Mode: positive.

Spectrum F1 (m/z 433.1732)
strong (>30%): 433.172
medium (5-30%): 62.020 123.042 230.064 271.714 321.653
Ion formula probably C23H26N2NaO5+. This scan alone may not settle the call. It comes off at 207 s.

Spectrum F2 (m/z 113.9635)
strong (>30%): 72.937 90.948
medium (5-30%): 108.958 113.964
Reads as iron adduct ion (FeC2H4NO+). It comes off at 209 s.

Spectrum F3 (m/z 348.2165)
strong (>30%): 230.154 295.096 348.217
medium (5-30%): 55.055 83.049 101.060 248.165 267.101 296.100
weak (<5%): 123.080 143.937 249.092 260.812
Ion formula probably C20H30NO4+. This scan alone may not settle the call. It comes off at 210 s.
Peak formulas, by exact mass: 55.055: C4H7+ | 83.049: C5H7O+ | 101.060: C5H9O2+ | 123.080: C8H11O+ | 230.154: C15H20NO+ | 248.165: C15H22NO2+ | 348.217: C20H30NO4+ (precursor)
Possible structures for C20H30NO4 [M]+ (probability): O=C(O)CCCCCCCC=Cc1cccc[n+]1CCCCC(=O)O (in silico), p=0.11 | O=C(O)CCCCCCCC=Cc1ccc[n+](CCCCC(=O)O)c1 (in silico), p=0.03 | something else, p=0.86

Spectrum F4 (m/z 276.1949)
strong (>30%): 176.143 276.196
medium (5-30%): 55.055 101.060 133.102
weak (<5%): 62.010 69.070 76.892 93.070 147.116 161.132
Ion formula probably C17H26NO2+. This scan alone may not settle the call. It comes off at 212 s.
Peak formulas, by exact mass: 55.055: C4H7+ | 69.070: C5H9+ | 93.070: C7H9+ | 101.060: C5H9O2+ | 133.102: C10H13+ | 147.116: C11H15+ | 161.132: C12H17+ | 176.143: C12H18N+ | 276.196: C17H26NO2+ (precursor)

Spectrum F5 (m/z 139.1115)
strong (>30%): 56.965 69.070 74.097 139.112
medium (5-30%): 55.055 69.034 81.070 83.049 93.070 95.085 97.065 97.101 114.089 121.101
The ion is C9H15O+. It comes off at 214 s.
Peak formulas, by exact mass: 55.055: C4H7+ (loss of C5H8O) | 69.034: C4H5O+ (loss of C5H10) | 69.070: C5H9+ (loss of C4H6O) | 81.070: C6H9+ (loss of C3H6O) | 83.049: C5H7O+ (loss of C4H8) | 93.070: C7H9+ (loss of C2H6O) | 95.085: C7H11+ (loss of C2H4O) | 97.065: C6H9O+ (loss of C3H6) | 97.101: C7H13+ (loss of C2H2O) | 121.101: C9H13+ (loss of H2O) | 139.112: C9H15O+ (precursor)
Possible structures (probability): Trans,cis-2,6-Nonadienal, CCC=CCCC=CC=O as [M+H]+, p=0.10 | 4-Hydroxynonenal, CCCCCC(O)C=CC=O as [M+H-H2O]+, p=0.05 | 2-prop-2-enylcyclohexan-1-one, C=CCC1CCCCC1=O as [M+H]+, p=0.03 | something else, p=0.82

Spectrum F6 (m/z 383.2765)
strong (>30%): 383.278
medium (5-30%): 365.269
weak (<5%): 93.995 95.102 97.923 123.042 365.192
Ion formula probably C20H40NaO5+. This scan alone may not settle the call. It comes off at 218 s.

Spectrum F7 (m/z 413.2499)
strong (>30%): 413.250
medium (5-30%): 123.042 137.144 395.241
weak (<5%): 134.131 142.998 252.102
Ion formula probably C20H38NaO7+. This ion alone may not settle the call. It comes off at 220 s.
Peak formulas, by exact mass: 123.042: C5H8NaO2+ | 142.998: C5H3O5+ | 395.241: C20H36NaO6+ (loss of H2O) | 413.250: C20H38NaO7+ (precursor)

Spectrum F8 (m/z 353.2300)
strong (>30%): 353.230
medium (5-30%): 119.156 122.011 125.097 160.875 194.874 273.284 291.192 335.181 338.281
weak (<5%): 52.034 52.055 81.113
Ion formula probably C18H34NaO5+. This scan alone may not settle the call. It comes off at 221 s.

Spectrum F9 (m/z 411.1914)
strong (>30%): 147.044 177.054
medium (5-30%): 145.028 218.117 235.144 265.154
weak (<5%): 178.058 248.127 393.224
Likely COc1cc(C=CC(=O)NCCCCNC(=O)C=Cc2ccc(O)cc2)ccc1O (C23H26N2O5, [M+H]+). Likely class: Cinnamic acids and derivatives. It comes off at 222 s.
Peak formulas, by exact mass: 145.028: C9H5O2+ | 147.044: C9H7O2+ coumaroyl acylium | 177.054: C10H9O3+ feruloyl acylium | 218.117: C13H16NO2+ | 235.144: C13H19N2O2+ | 265.154: C14H21N2O3+
Possible structures for C23H26N2O5 [M+H]+ (probability): COc1cc(C=CC(=O)NCCCCNC(=O)C=Cc2ccc(O)cc2)ccc1O, p=0.72 | Coumaroyl feruloylputrescine, COc1cc(C=CC(=O)N(CCCCN)C(=O)C=Cc2ccc(O)cc2)ccc1O, p=0.04 | something else, p=0.24

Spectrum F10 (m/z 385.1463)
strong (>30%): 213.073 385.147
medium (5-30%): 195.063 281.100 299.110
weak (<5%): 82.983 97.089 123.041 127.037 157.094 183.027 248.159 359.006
Likely CC(O)CC(=O)OC(C)CC(=O)OC(C)CC(=O)OC(C)CC(=O)O (C16H26O9, [M+Na]+). It comes off at 223 s.
Peak formulas, by exact mass: 123.041: C5H8NaO2+ | 127.037: C4H8NaO3+ | 183.027: C6H8NaO5+ | 195.063: C8H12NaO4+ | 213.073: C8H14NaO5+ | 281.100: C12H18NaO6+ | 299.110: C12H20NaO7+ (loss of C4H6O2) | 385.147: C16H26NaO9+ (precursor)
Possible structures for C16H26O9 [M+Na]+ (probability): CC(O)CC(=O)OC(C)CC(=O)OC(C)CC(=O)OC(C)CC(=O)O, p=0.78 | something else, p=0.22

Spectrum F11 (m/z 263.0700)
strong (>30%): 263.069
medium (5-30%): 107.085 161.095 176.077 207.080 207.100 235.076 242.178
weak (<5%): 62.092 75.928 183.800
Ion formula probably C17H11O3+. It comes off at 224 s.

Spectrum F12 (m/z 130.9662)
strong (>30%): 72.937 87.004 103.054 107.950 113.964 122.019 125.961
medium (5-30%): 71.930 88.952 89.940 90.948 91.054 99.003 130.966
Reads as iron adduct ion (FeC2H5NO2+). It comes off at 225 s.

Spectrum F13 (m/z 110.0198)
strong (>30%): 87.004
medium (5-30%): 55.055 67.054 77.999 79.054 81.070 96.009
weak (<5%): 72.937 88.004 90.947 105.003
Reads as magnesium adduct ion (MgC2H4N3O+). This scan alone may not settle the call. It comes off at 225 s.

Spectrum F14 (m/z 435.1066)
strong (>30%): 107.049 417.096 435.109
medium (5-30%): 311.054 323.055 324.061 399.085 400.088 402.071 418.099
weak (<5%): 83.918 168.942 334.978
C24H19O8+; most likely C24H18O8 as [M+H]+. No structure assigned. It comes off at 225 s.
Peak formulas, by exact mass: 107.049: C7H7O+ | 311.054: C17H11O6+ | 323.055: C18H11O6+ | 417.096: C24H17O7+ (loss of H2O) | 435.109: C24H19O8+ (precursor)

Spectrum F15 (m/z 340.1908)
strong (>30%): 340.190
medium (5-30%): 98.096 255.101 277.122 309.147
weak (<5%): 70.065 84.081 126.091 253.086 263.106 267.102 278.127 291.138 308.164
Mass differences fit CH4O to 308.164. Tentative formulas, best first: C21H26NO3+ (85% of fragment height). Assuming C21H26NO3+: fragment formulas: 308.164 C20H22NO2+, 291.138 C20H19O2+, 277.122 C19H17O2+, 267.102 C17H15O3+, 263.106 C18H15O2+, 255.101 C16H15O3+, 253.086 C16H13O3+, 126.091 C7H12NO+, 98.096 C6H12N+, 84.081 C5H10N+, 70.065 C4H8N+. It comes off at 225 s.

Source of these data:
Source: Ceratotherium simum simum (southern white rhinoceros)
Instrument: Q Exactive
Study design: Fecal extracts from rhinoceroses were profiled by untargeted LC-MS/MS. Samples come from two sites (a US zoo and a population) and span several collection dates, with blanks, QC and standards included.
Run details: extract: methanol-water (1:1); method: C18 reverse phase, positive ESI, Q Exactive; material: feces; health: healthy; sex: male
Dataset: SD Zoo - Rhino fecal samples 2019
Keywords: Rhino, fecal
